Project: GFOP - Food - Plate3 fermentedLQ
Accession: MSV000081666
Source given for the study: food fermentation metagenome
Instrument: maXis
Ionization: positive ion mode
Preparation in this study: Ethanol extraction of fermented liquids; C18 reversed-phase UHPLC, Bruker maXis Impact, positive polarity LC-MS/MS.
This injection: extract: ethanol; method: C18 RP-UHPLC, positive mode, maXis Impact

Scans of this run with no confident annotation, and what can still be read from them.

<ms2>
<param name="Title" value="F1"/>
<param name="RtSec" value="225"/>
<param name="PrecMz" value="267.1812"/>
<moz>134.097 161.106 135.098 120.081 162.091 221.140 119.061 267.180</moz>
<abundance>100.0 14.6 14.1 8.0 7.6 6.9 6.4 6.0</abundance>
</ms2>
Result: Possibly a dimer of the ion at 134.097. Fragments with one fitting formula: 134.097 C9H12N+, 120.081 C8H10N+, 119.061 C7H7N2+. Tentative formulas, best first: C13H23N4O2+ (51% of fragment height).

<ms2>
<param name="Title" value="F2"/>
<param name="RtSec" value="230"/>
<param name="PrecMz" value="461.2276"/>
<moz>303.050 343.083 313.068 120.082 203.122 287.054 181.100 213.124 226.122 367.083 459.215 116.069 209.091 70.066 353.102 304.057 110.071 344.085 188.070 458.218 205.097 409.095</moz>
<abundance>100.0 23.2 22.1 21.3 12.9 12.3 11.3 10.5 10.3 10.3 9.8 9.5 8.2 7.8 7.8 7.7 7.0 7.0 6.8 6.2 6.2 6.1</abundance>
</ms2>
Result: Fragments with one fitting formula: 110.071 C5H8N3+.

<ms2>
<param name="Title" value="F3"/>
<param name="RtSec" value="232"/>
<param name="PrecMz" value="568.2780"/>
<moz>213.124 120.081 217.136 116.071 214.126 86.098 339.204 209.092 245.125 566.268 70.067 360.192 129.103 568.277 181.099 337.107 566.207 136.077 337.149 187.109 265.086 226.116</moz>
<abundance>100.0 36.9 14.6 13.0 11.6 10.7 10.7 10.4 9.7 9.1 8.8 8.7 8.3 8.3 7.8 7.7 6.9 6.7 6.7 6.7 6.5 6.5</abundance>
<assignment>"C10H17N2O3+" "C8H10N+" "" "C5H10NO2+" "" "" "C16H27N4O4+" "C10H13N2O3+" "C9H17N4O4+" "" "" "C19H26N3O4+" "C6H13N2O+" "C29H38N5O7+ (precursor)" "" "C20H17O5+" "" "C8H10NO+" "" "" "C17H13O3+" ""</assignment>
</ms2>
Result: Tentative composition C29H38N5O7+. Estimated probability 0.52.
